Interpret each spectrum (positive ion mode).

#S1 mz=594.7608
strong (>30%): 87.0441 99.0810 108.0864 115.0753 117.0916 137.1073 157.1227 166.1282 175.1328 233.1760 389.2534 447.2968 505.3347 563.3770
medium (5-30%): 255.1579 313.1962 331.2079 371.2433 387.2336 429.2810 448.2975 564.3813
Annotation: Low-mass fragments fit 87.0441 C4H7O2+. No formula scored well. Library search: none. Eluted at 10.5 min.

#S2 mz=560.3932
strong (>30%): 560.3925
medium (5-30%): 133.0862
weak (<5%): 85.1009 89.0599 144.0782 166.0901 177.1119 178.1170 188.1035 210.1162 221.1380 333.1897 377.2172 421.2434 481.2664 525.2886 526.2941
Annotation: Low-mass fragments fit 89.0599 C4H9O2+, 85.1009 C6H13+. Often a marker: 89.0599 (polyethylene glycol unit); isomers are possible. Candidate ion formulas, none certain: C28H54N3O8+ 0.09. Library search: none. Eluted at 10.4 min.

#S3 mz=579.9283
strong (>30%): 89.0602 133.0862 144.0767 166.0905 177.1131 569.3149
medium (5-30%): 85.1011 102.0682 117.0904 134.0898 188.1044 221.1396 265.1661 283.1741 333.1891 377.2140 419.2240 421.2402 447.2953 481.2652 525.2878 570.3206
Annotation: Low-mass fragments fit 144.0767 C5H10N3O2+, 89.0602 C4H9O2+, 85.1011 C6H13+. Often a marker: 89.0602 (polyethylene glycol unit); isomers are possible. No formula scored well. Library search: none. Eluted at 10.4 min.

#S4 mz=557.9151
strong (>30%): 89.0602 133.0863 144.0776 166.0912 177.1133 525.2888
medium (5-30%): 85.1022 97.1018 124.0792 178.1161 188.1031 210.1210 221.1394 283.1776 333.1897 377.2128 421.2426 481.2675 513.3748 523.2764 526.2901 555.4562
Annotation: Low-mass fragments fit 97.1018 C7H13+, 89.0602 C4H9O2+, 85.1022 C6H13+. Often a marker: 89.0602 (polyethylene glycol unit); isomers are possible. No formula scored well. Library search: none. Eluted at 10.4 min.

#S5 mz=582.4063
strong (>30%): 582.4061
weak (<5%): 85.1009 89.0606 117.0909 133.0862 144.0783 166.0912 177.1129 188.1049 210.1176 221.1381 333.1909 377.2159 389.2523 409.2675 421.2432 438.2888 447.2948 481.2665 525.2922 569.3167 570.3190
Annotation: Low-mass fragments fit 89.0606 C4H9O2+, 85.1009 C6H13+. Often a marker: 89.0606 (polyethylene glycol unit); isomers are possible. No formula scored well. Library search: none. Eluted at 10.3 min.

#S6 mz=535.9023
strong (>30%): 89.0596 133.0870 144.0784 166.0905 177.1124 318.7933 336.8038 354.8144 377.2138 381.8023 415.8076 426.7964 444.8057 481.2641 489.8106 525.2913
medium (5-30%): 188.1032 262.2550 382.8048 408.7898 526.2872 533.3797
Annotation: Likely inorganic or metal-containing ion. Estimated probability 0.80. Eluted at 10.4 min.

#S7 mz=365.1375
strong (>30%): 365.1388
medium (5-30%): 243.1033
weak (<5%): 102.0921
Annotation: Best ion formula, uncertain: C20H22NaO5+. A better scan would help confirm this. Estimated probability 0.87. Eluted at 10.4 min.
Assigned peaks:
- 243.1033 C15H15O3+
- 365.1388 precursor

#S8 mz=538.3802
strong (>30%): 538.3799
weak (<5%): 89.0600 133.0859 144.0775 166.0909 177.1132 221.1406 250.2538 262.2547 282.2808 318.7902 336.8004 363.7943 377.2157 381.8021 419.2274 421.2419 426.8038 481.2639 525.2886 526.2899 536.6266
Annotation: Low-mass fragments fit 89.0600 C4H9O2+. Often a marker: 89.0600 (polyethylene glycol unit); isomers are possible. No formula scored well. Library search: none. Eluted at 10.4 min.

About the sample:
Sample origin: Homo sapiens
Acquired on: maXis
Study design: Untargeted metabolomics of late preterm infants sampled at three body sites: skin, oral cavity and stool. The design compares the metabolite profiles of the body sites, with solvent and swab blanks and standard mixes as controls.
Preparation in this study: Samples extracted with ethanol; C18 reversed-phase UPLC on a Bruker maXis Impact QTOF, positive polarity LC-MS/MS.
Method: C18 RP-UPLC maXis Impact positive mode
Clinical group: healthy late preterm infant
Material: oral cavity swab
Keywords: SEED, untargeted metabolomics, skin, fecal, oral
